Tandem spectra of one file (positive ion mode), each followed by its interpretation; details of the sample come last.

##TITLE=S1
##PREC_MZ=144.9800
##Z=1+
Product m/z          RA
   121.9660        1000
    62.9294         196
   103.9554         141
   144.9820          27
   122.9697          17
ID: Likely inorganic or metal-containing ion. This scan alone may not settle the call. Estimated probability 0.78. RT 400 s.

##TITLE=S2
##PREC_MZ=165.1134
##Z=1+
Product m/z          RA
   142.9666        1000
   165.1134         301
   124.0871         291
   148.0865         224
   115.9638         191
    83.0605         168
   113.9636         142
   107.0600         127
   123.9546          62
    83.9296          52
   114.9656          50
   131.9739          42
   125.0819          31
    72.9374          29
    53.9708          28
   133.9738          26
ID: Tentative composition C8H13N4+. Some main peaks are unassigned, so the spectrum may be mixed. RT 396 s.

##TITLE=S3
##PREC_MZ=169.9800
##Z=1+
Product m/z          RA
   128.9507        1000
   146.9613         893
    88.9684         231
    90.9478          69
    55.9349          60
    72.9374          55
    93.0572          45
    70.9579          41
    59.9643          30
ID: Likely inorganic or metal-containing ion. Estimated probability 0.80. RT 399 s.

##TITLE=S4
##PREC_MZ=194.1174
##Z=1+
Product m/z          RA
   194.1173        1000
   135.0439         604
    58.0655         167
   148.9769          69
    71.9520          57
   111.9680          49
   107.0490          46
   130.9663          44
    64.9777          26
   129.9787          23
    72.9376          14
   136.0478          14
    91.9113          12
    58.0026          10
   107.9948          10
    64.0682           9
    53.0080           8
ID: The ion is C11H16NO2+. This scan alone may not settle the call. Estimated probability 0.97. RT 396 s.
Structure candidates for C11H16NO2 [M]+, most likely first: (4-carboxyphenyl)methyl-trimethylazanium, C[N+](C)(C)Cc1ccc(C(=O)O)cc1: 0.47 | something else: 0.53
Assigned peaks: 194.1173 C11H16NO2+ (precursor) | 135.0439 C8H7O2+ (loss of C3H9N) | 107.0490 C7H7O+ (loss of C4H9NO) | 58.0655 C3H8N+

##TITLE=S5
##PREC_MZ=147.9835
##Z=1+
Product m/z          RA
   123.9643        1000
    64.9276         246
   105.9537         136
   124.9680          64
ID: Likely inorganic or metal-containing ion. Estimated probability 0.80. RT 400 s.

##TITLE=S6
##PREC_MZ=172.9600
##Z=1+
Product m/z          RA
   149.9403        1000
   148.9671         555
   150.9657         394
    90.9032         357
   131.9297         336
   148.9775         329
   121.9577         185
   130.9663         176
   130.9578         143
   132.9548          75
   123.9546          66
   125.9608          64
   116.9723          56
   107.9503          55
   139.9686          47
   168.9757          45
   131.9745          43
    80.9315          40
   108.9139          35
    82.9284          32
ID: Likely inorganic or metal-containing ion. Estimated probability 0.80. RT 401 s.

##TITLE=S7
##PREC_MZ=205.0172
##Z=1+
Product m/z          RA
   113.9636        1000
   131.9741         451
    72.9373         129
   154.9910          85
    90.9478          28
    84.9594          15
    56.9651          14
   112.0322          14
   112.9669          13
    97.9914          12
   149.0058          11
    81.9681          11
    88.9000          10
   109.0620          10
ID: Likely inorganic or metal-containing ion. Estimated probability 0.80. RT 400 s.

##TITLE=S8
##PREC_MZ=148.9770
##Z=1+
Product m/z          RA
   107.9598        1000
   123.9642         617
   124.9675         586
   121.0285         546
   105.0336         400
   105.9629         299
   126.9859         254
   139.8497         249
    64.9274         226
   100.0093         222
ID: Likely inorganic or metal-containing ion. Estimated probability 0.65. RT 397 s.

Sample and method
MS platform: Q Exactive
Sample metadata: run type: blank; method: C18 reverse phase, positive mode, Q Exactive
Title: ONR Primary - Stool
